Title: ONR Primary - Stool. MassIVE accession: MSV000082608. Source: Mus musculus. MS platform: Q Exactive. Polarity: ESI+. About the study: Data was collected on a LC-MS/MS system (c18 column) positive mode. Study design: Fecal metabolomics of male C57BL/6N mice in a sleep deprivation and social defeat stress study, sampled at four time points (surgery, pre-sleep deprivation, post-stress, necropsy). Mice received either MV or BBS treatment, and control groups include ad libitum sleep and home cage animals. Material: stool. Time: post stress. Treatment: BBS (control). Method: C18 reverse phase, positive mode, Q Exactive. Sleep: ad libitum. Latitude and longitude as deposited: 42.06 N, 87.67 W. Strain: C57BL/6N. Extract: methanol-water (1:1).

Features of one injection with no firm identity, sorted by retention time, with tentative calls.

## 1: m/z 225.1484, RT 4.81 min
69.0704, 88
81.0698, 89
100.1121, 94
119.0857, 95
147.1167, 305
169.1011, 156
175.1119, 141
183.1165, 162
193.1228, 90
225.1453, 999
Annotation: Precursor loses CH4O to 193.1228. Fragments with one fitting formula: 147.1167 C11H15+, 119.0857 C9H11+, 100.1121 C6H14N+, 81.0698 C6H9+, 69.0704 C5H9+.

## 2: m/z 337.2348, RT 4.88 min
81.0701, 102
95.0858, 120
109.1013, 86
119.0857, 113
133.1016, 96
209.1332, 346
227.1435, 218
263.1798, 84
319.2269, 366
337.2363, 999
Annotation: Best ion formula, uncertain: C18H34NaO4+. A better scan would help confirm this.

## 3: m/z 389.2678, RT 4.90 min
81.0699, 244 C6H9+
95.0854, 266 C7H11+
131.0855, 214 C10H11+
157.1011, 306 C12H13+
159.1167, 239 C12H15+
175.1117, 230 C12H15O+
335.2365, 350 C24H31O+ (loss of 3 H2O)
353.2470, 687 C24H33O2+ (loss of 2 H2O)
371.2574, 693 C24H35O3+ (loss of H2O)
389.2682, 999 C24H37O4+ (precursor)
Annotation: [M+H-2H2O]+ of C24H40O6; probably CC(CCC(=O)O)C1CCC2C3C(O)C(O)C4CC(O)CCC4(C)C3CC(O)C12C or a near isomer. Likely class: Steroids and steroid derivatives.
Chance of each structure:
3beta,7alpha,12alpha-Trihydroxychol-5-en-24-oic Acid, CC(CCC(=O)O)C1CCC2C3C(O)C=C4CC(O)CCC4(C)C3CC(O)C12C as [M+H-H2O]+, p=0.11
CC(CCC(=O)O)C1CCC2C3C(O)C(O)C4CC(O)CCC4(C)C3CC(O)C12C as [M+H-2H2O]+, p=0.05
CC(CCC(=O)O)C1CCC2C3C(=O)C(O)C4CC(O)CCC4(C)C3CCC12C as [M+H-H2O]+, p=0.04
something else, p=0.80

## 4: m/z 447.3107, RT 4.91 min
130.0504, 108
145.1013, 144 C11H13+
147.1169, 145 C11H15+
148.0611, 89
159.1168, 136 C12H15+
171.1174, 82 C13H15+
253.1950, 561 C19H25+ (loss of C8H18O5)
271.2050, 999 C19H27O+ (loss of C8H16O4)
272.2100, 84
289.2153, 319 C19H29O2+ (loss of C8H14O3)
Annotation: Ion C27H43O5+, likely [M+H]+ of C27H42O5; structure open.

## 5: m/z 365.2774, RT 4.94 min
81.0701, 93 C6H9+
95.0852, 52 C7H11+
107.0854, 51 C8H11+
126.0525, 502 C4H9NNaO2+
204.1748, 147
240.2317, 299 C15H30NO+ (loss of C4H8NNaO2)
262.2138, 391 C15H29NNaO+ (loss of C4H9NO2)
267.2058, 196 C15H27N2O2+ (loss of C4H11NaO)
307.2714, 511 C17H36N2NaO+ (loss of C2H2O2)
365.2775, 999 C19H38N2NaO3+ (precursor)
Annotation: [M+Na]+ of C19H38N2O3; probably Lauramidopropyl betaine, CCCCCCCCCCCC(=O)NCCC[N+](C)(C)CC(=O)[O-] or a near isomer.
Chance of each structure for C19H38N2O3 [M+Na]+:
Lauramidopropyl betaine, CCCCCCCCCCCC(=O)NCCC[N+](C)(C)CC(=O)[O-], p=0.87
something else, p=0.13

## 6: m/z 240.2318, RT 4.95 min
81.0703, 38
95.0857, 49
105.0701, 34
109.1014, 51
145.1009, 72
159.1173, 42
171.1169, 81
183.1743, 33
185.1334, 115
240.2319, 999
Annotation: Best ion formula, uncertain: C15H30NO+.

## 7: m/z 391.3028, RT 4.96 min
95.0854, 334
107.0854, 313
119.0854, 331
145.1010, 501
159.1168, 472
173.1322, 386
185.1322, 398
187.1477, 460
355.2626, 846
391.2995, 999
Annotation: Fragments with one fitting formula: 173.1322 C13H17+, 159.1168 C12H15+, 145.1010 C11H13+, 119.0854 C9H11+, 107.0854 C8H11+, 95.0854 C7H11+.

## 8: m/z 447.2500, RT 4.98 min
84.0443, 193
130.0498, 372
145.1011, 130 C11H13+
148.0602, 322
159.1167, 127 C12H15+
253.1943, 632
269.1899, 172
271.2051, 999 C19H27O+ (loss of C5H13KO4)
289.2166, 330 C19H29O2+ (loss of C5H11KO3)
447.2487, 164 C24H40KO5+ (precursor)
Annotation: Ion C24H40KO5+, likely [M+K]+ of C24H40O5; structure open. This ion alone may not settle the call.

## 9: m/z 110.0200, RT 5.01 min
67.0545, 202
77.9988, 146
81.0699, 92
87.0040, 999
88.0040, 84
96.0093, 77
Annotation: Unknown.

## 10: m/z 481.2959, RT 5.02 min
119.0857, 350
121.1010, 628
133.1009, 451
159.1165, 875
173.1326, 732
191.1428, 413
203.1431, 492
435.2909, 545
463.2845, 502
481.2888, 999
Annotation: Formula candidates: C27H45O5S+ (94% of fragment height). Precursor loses H2O to 463.2845, CH2O2 to 435.2909. Fragments with one fitting formula: 173.1326 C13H17+, 159.1165 C12H15+, 133.1009 C10H13+, 121.1010 C9H13+, 119.0857 C9H11+.

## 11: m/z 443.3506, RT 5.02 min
81.0698, 934 C6H9+
95.0855, 999 C7H11+
107.0853, 955 C8H11+
109.1012, 908 C8H13+
133.1010, 715 C10H13+
145.1008, 784 C11H13+
147.1165, 784 C11H15+
149.0962, 719 C10H13O+
159.1172, 759 C12H15+
161.1324, 700 C12H17+
Annotation: Ion C29H47O3+, likely [M+H]+ of C29H46O3; structure open.

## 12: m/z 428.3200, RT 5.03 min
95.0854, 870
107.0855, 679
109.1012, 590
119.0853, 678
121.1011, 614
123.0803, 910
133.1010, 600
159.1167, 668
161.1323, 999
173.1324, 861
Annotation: Formula candidates: C24H46NO3S+ (96% of fragment height). Top candidate: [M+H]+ of C24H45NO3S. Under C24H46NO3S+: assigned ions: 173.1324 C13H17+, 161.1323 C12H17+, 159.1167 C12H15+, 133.1010 C10H13+, 123.0803 C8H11O+, 121.1011 C9H13+, 119.0853 C9H11+, 109.1012 C8H13+, 107.0855 C8H11+, 95.0854 C7H11+.

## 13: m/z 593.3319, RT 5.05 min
124.0755, 93 C7H10NO+
136.1120, 176 C9H14N+
168.0663, 43 C8H10NO3+
180.1015, 999 C10H14NO2+
181.1059, 47
259.1799, 87 C16H23N2O+
299.1748, 127 C18H23N2O2+
300.1815, 41 C15H26NO5+
303.1695, 226 C17H23N2O3+
347.1593, 111 C18H23N2O5+
Annotation: Tentatively Urobilinogen, CCC1=C(C)C(Cc2[nH]c(Cc3[nH]c(CC4NC(=O)C(C)=C4CC)c(C)c3CCC(=O)O)c(CCC(=O)O)c2C)NC1=O (C33H44N4O6, [M+H]+).
Chance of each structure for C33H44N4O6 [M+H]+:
Urobilinogen, CCC1=C(C)C(Cc2[nH]c(Cc3[nH]c(CC4NC(=O)C(C)=C4CC)c(C)c3CCC(=O)O)c(CCC(=O)O)c2C)NC1=O, p=0.61
CCC1=C(C)C(Cc2[nH]c(Cc3[nH]c(CC4NC(=O)C(CC)=C4C)c(C)c3CCC(=O)O)c(CCC(=O)O)c2C)NC1=O, p=0.08
something else, p=0.31

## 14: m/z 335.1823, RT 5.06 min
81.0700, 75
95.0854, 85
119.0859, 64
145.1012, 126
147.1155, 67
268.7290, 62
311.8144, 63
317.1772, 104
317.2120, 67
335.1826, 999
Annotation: Best ion formula, uncertain: C17H28NaO5+.

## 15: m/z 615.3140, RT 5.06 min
146.0579, 187 C7H9NNaO+
202.0836, 871 C10H13NNaO2+
313.1515, 999
325.1521, 331 C17H22N2NaO3+
357.1417, 48 C17H22N2NaO5+
369.1418, 41 C18H22N2NaO5+
615.3141, 49 C33H44N4NaO6+ (precursor)
Annotation: [M+Na]+ of C33H44N4O6, probably Urobilinogen, CCC1=C(C)C(Cc2[nH]c(Cc3[nH]c(CC4NC(=O)C(C)=C4CC)c(C)c3CCC(=O)O)c(CCC(=O)O)c2C)NC1=O.
Chance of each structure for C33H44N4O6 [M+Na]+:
Urobilinogen, CCC1=C(C)C(Cc2[nH]c(Cc3[nH]c(CC4NC(=O)C(C)=C4CC)c(C)c3CCC(=O)O)c(CCC(=O)O)c2C)NC1=O, p=0.73
CCC1=C(C)C(Cc2[nH]c(Cc3[nH]c(CC4NC(=O)C(CC)=C4C)c(C)c3CCC(=O)O)c(CCC(=O)O)c2C)NC1=O, p=0.08
something else, p=0.19

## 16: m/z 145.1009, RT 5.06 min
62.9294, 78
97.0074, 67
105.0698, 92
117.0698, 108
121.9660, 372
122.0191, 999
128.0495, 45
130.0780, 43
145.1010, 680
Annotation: Ion formula C11H13+; adduct and structure open. A better scan would help confirm this. Much of the strong signal is not assigned to this ion.

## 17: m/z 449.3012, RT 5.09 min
95.0852, 399 C7H11+
107.0853, 324 C8H11+
109.1012, 359 C8H13+
159.1164, 496 C12H15+
171.1167, 347 C13H15+
173.1326, 350 C13H17+
199.1481, 388 C15H19+
271.2053, 347 C19H27O+ (loss of C9H15NaO2)
289.2151, 746 C19H29O2+ (loss of C9H13NaO)
449.3016, 999 C28H42NaO3+ (precursor)
Annotation: Best ion formula, uncertain: C28H42NaO3+. This ion alone may not settle the call.

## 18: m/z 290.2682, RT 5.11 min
56.0499, 52 C3H6N+
58.0655, 54 C3H8N+
74.0602, 77 C3H8NO+
88.0757, 100 C4H10NO+
118.0862, 39 C5H12NO2+ (loss of C11H24O)
122.0809, 90 C4H12NO3+ (loss of C12H24)
166.0857, 33
242.2475, 399 C15H32NO+ (loss of CH4O2)
273.1849, 35
290.2683, 999 C16H36NO3+ (precursor)
Annotation: Ion C16H36NO3+, likely [M+H]+ of C16H35NO3; structure open.
Chance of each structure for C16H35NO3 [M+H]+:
N,N-bis(2-hydroxyethyl)dodecan-1-amine oxide, CCCCCCCCCCCC[N+]([O-])(CCO)CCO, p=0.49
something else, p=0.51

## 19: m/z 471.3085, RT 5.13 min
95.0856, 245 C7H11+
107.0855, 208 C8H11+
121.1011, 193 C9H13+
173.1322, 234 C13H17+
187.1479, 193 C14H19+
345.1800, 222
431.2443, 341
449.2567, 322
453.2977, 181 C29H41O4+ (loss of H2O)
471.3102, 999 C29H43O5+ (precursor)
Annotation: Ion formula C29H43O5+; adduct and structure open. A better scan would help confirm this.
Chance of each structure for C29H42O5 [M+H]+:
C=C1CCC23CCC4(C)C5(C)CCC6C(C)(CO)C(O)CCC6(C)C5C5OC5C4(OC2=O)C3C1, p=0.06
C=C1CCC2(C(=O)O)CCC3(C)C(=CCC4C5(C)CC(O)C(O)C(C)(C=O)C5CCC43C)C2C1, p=0.05
19alpha-19-Hydroxy-3,11-dioxo-12-ursen-28-oic acid, CC1CCC2(C(=O)O)CCC3C(=CC(=O)C4C3(C)CCC3C(C)(C)C(=O)CCC34C)C2C1(C)O, p=0.04
something else, p=0.85

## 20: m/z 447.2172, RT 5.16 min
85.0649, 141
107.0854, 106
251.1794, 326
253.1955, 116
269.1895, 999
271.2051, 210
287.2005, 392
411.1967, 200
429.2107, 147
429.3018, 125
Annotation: Formula candidates: C28H31O5+ (84% of fragment height). Precursor loses 2 H2O to 411.1967. Fragments with one fitting formula: 107.0854 C8H11+, 85.0649 C5H9O+.

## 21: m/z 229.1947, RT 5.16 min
119.0853, 214 C9H11+ (loss of C8H14)
121.1012, 88 C9H13+ (loss of C8H12)
131.0851, 66 C10H11+ (loss of C7H14)
133.1013, 143 C10H13+ (loss of C7H12)
145.1010, 165 C11H13+ (loss of C6H12)
147.1162, 207 C11H15+ (loss of C6H10)
159.1173, 199 C12H15+ (loss of C5H10)
173.1322, 77 C13H17+ (loss of C4H8)
211.1477, 217
229.1949, 999 C17H25+ (precursor)
Annotation: Ion formula C17H25+; adduct and structure open.

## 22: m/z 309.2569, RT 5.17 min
67.0547, 146 C5H7+
79.0544, 133 C6H7+
81.0700, 391 C6H9+
95.0854, 140 C7H11+
97.1010, 128 C7H13+
107.0856, 140 C8H11+
109.1008, 140 C8H13+
133.1011, 126 C10H13+ (loss of C13H20)
291.1953, 167
309.2571, 999 C23H33+ (precursor)
Annotation: Best ion formula, uncertain: C23H33+. A better scan would help confirm this.

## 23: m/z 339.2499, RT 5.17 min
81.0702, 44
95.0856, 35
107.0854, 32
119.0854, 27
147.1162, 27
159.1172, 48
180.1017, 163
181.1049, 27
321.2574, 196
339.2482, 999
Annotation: Fragments with one fitting formula: 119.0854 C9H11+, 107.0854 C8H11+, 95.0856 C7H11+, 81.0702 C6H9+.

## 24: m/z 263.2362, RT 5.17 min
67.0545, 313 C5H7+ (loss of C13H24O)
81.0699, 659 C6H9+ (loss of C12H22O)
93.0698, 239 C7H9+ (loss of C11H22O)
95.0854, 621 C7H11+ (loss of C11H20O)
109.1011, 397 C8H13+ (loss of C10H18O)
121.1011, 260 C9H13+ (loss of C9H18O)
123.1167, 207 C9H15+ (loss of C9H16O)
135.1166, 222 C10H15+ (loss of C8H16O)
245.2259, 375 C18H29+ (loss of H2O)
263.2365, 999 C18H31O+ (precursor)
Annotation: Ion formula C18H31O+; adduct and structure open.

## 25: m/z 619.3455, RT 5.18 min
148.0731, 209 C7H11NNaO+
202.0835, 880 C10H13NNaO2+
203.0870, 61
315.1670, 999
316.1704, 89
327.1673, 201
Annotation: [M+Na]+ of C33H48N4O6, probably Stercobilinogen, CCC1C(=O)NC(Cc2[nH]c(Cc3[nH]c(CC4NC(=O)C(C)C4CC)c(C)c3CCC(=O)O)c(CCC(=O)O)c2C)C1C.
Chance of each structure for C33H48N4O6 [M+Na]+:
Stercobilinogen, CCC1C(=O)NC(Cc2[nH]c(Cc3[nH]c(CC4NC(=O)C(C)C4CC)c(C)c3CCC(=O)O)c(CCC(=O)O)c2C)C1C, p=0.77
something else, p=0.23

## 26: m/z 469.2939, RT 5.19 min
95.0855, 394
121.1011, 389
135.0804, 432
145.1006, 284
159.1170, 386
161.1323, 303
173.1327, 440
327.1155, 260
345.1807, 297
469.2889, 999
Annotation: Formula candidates: C29H41O5+ (86% of fragment height). Under C29H41O5+: fragments: 173.1327 C13H17+, 161.1323 C12H17+, 159.1170 C12H15+, 145.1006 C11H13+, 135.0804 C9H11O+, 121.1011 C9H13+, 95.0855 C7H11+.

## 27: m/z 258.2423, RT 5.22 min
69.0700, 90 C5H9+ (loss of C10H23NO2)
81.0700, 89 C6H9+ (loss of C9H23NO2)
95.0856, 176 C7H11+ (loss of C8H21NO2)
109.1012, 193 C8H13+ (loss of C7H19NO2)
149.1320, 142
212.2372, 203 C14H30N+ (loss of CH2O2)
224.1250, 234
228.2322, 586 C14H30NO+ (loss of CH2O)
240.2322, 425 C15H30NO+ (loss of H2O)
258.2436, 999 C15H32NO2+ (precursor)
Annotation: Ion C15H32NO2+, likely [M+H]+ of C15H31NO2; structure open.

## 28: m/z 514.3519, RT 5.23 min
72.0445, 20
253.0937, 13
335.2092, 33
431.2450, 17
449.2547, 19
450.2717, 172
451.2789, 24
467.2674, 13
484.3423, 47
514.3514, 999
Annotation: Best ion formula, uncertain: C31H48NO5+. This ion alone may not settle the call.

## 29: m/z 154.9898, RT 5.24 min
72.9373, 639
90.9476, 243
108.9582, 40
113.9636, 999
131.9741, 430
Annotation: Reads as inorganic or metal-containing ion.

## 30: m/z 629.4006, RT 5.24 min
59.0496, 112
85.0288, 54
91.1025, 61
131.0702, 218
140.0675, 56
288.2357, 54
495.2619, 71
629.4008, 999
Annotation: Fragments with one fitting formula: 131.0702 C6H11O3+, 85.0288 C4H5O2+, 59.0496 C3H7O+.

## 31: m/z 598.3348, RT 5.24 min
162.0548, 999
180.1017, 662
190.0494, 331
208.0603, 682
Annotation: Formula candidates: C27H53NO11P+ (100% of fragment height); C32H49NNaO8+ (95% of fragment height). Top candidate: [M+H]+ of C27H52NO11P. Under C27H53NO11P+: main product ions: 208.0603 C10H10NO4+, 190.0494 C10H8NO3+, 180.1017 C10H14NO2+, 162.0548 C9H8NO2+.

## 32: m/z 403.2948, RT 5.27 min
67.0545, 230 C5H7+
81.0700, 258 C6H9+
114.0913, 692 C6H12NO+
131.1178, 408 C6H15N2O+
147.0804, 351 C10H11O+
163.0751, 246 C10H11O2+
175.0753, 297 C11H11O2+
273.1850, 257 C18H25O2+ (loss of C6H14N2O)
344.2584, 233 C22H34NO2+ (loss of C2H5NO)
403.2950, 999 C24H39N2O3+ (precursor)
Annotation: Best ion formula, uncertain: C24H39N2O3+.

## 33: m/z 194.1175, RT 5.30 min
58.0656, 168 C3H8N+ (loss of C8H8O2)
71.9521, 100
111.9682, 92
112.9783, 42
129.9787, 42
133.1010, 35 C10H13+ (loss of CH3NO2)
135.0439, 649 C8H7O2+ (loss of C3H9N)
136.0477, 39
148.9769, 46
194.1174, 999 C11H16NO2+ (precursor)
Annotation: Ion C11H16NO2+, likely [M]+ of C11H16NO2; structure open.
Chance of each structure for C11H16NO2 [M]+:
(4-carboxyphenyl)methyl-trimethylazanium, C[N+](C)(C)Cc1ccc(C(=O)O)cc1, p=0.48
(3-carboxyphenyl)methyl-trimethylazanium, C[N+](C)(C)Cc1cccc(C(=O)O)c1, p=0.03
something else, p=0.49

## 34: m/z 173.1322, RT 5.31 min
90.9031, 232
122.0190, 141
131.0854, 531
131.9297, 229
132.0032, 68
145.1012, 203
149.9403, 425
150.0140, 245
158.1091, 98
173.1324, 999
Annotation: Best ion formula, uncertain: C13H17+.
